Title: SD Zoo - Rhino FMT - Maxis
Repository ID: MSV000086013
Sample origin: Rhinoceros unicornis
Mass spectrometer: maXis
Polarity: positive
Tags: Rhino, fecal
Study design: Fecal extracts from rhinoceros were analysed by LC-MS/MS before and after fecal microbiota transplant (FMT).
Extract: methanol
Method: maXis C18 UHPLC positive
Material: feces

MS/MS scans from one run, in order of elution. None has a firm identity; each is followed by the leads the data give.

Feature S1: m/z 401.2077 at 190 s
267.1023 999 (C17H15O3+)
338.1751 784 (C21H24NO3+)
401.2060 638 (precursor)
295.0970 616
384.1822 546 (C22H26NO5+)
355.2012 336 (C21H27N2O3+)
366.1694 284 (C22H24NO4+)
72.0820 251 (C4H10N+)
249.0907 231
383.1989 230 (C22H27N2O4+)
225.0921 215 (C15H13O2+)
339.1786 203
385.1836 162
294.1146 151
268.1038 142
175.0777 141
149.0600 138 (C9H9O2+)
107.0488 121 (C7H7O+)
365.1886 120 (C22H25N2O3+)
266.1179 113 (C17H16NO2+)
221.0950 103 (C16H13O+)
340.1828 98
279.1024 86
367.1794 86
277.0902 85
296.0992 81
386.1888 77
357.2037 74
384.2387 69
269.1057 66
145.0623 66
226.0882 56 (C14H12NO2+)
303.1370 55 (C21H19O2+)
186.0286 53
356.1921 53
198.1072 52
Annotation?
Tentative composition C22H29N2O5+. Estimated probability 0.59.

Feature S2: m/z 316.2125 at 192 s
130.0867 999 (C6H12NO2+)
84.0811 725 (C5H10N+)
112.0763 639 (C6H10NO+)
101.0595 290 (C5H9O2+)
316.2129 222
172.1093 132
100.0765 120 (C5H10NO+)
123.0425 117
131.0894 97
298.1996 93
314.2094 65
314.1894 62
107.0859 60 (C8H11+)
83.0503 54 (C5H7O+)
159.0889 54
140.0689 54
280.1890 54
255.0684 50
121.0637 49
131.0006 49
156.0969 49
195.0866 49
132.0821 47
228.0958 47
227.0789 45
144.0849 43
255.1164 42
299.1196 42
123.1158 41
105.0333 39
211.0692 39
146.0609 38
252.1914 38
253.1102 38
97.0643 37
110.0976 36
Best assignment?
Tentative composition C16H30NO5+. Estimated probability 0.82.

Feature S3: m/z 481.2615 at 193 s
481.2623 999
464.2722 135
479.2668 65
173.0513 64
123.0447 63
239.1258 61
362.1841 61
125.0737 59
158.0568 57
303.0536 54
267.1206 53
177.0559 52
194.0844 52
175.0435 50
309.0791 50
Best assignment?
Tentative composition C20H42NaO11+. Another ion of the same compound would help confirm this.

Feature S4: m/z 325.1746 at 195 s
164.0703 999 (C9H10NO2+)
136.0767 482 (C8H10NO+)
124.0765 163 (C7H10NO+)
182.0819 148 (C9H12NO3+)
165.0746 101
96.0804 51 (C6H10N+)
131.0015 40
126.0942 35
265.1001 33
235.1278 30
279.1721 30
135.0798 29
137.0775 29
123.0423 28
323.1528 27
154.0867 25
147.0455 25
122.0597 24
323.1975 24
83.0845 24
263.0641 24
215.0239 24
183.0850 23
149.0141 22
310.2396 22
82.9816 21
163.0782 21
166.0857 21
239.0243 21
308.2206 21
249.0898 20
93.0690 20
139.0759 20
220.1324 20
233.0743 20
What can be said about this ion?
Tentative composition C16H25N2O5+. A better scan would help confirm this. Estimated probability 0.65.

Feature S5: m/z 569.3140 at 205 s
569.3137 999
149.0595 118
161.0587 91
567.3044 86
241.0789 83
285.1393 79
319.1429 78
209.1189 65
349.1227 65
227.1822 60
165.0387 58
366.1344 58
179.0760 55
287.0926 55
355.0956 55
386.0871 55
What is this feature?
Tentative composition C24H50NaO13+. Another ion of the same compound would help confirm this.

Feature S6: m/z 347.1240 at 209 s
329.1141 999 (C17H17N2O5+)
311.1024 970 (C17H15N2O4+)
283.1091 614 (C16H15N2O3+)
255.0762 386 (C14H11N2O3+)
269.0912 295 (C15H13N2O3+)
293.0924 240 (C17H13N2O3+)
312.1047 198
227.0837 189
347.1219 180 (precursor)
301.1181 175 (C16H17N2O4+)
213.0677 174
330.1172 171
201.0667 160 (C11H9N2O2+)
255.1131 160 (C15H15N2O2+)
265.0958 125
284.1115 120
267.0786 110 (C15H11N2O3+)
241.0972 100 (C14H13N2O2+)
227.1182 95 (C14H15N2O+)
213.1040 92 (C13H13N2O+)
273.0859 87 (C14H13N2O4+)
187.0527 83
231.0795 82
239.0830 74 (C14H11N2O2+)
199.0880 73 (C12H11N2O+)
256.0770 67
178.0525 65
237.1008 59
257.0920 58 (C14H13N2O3+)
270.0986 54 (C12H16NO6+)
229.0964 51 (C13H13N2O2+)
160.0415 50
238.0831 46
273.1213 46
209.1111 45
200.1005 45
Which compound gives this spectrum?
Likely formula C17H18N2O6 ([M+H]+, ion C17H19N2O6+). Estimated probability 0.86.
Chance of each structure for C17H18N2O6 [M+H]+: O=Cc1cc(CCC(=O)O)c(Cc2[nH]c(C=O)cc2CCC(=O)O)[nH]1 (0.20); something else (0.80)

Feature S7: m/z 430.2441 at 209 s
216.1231 999 (C10H18NO4+)
159.0658 330 (C7H11O4+ (piece *CCOC(=O)CCC(=O)OC))
123.1175 164 (C9H15+)
217.1266 130
115.0392 108 (C5H7O3+ (piece *C(=O)CCC(=O)OC))
430.2414 78 (precursor)
102.0913 71 (C5H12NO+)
99.0443 61 (C5H7O2+)
242.1382 45 (C12H20NO4+)
176.0934 30
81.0696 25
160.0698 25
84.0811 21
124.1210 21
What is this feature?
Likely COC(=O)CCC(=O)OCCN1C(C)(C)CC(OC(=O)CCC(=O)OC)CC1(C)C (C21H35NO8, [M+H]+). Class: Carboxylic acids and derivatives. Estimated probability 0.78.
Chance of each structure for C21H35NO8 [M+H]+: COC(=O)CCC(=O)OCCN1C(C)(C)CC(OC(=O)CCC(=O)OC)CC1(C)C (0.78); something else (0.22)

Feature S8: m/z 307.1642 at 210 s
164.0702 999 (C9H10NO2+)
136.0761 772 (C8H10NO+)
138.0908 488 (C8H12NO+)
247.0746 348
165.0762 162
237.0899 117
122.0600 92 (C7H8NO+)
139.0941 87
137.0777 84
152.0709 80 (C8H10NO2+)
290.2109 80
123.0815 79 (C8H11O+)
251.1248 77
145.0664 73
124.0758 72 (C7H10NO+)
219.0690 69
126.0880 68
157.0699 66
183.0836 66
305.1417 66
201.0687 65
265.0862 64
131.0460 62 (C4H7N2O3+)
215.0335 60
173.0923 60 (C7H13N2O3+)
110.0722 59
107.0484 57 (C7H7O+)
201.0246 56
111.0831 52
Identity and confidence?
The ion is C16H23N2O4+. A better scan would help confirm this. Estimated probability 0.92.
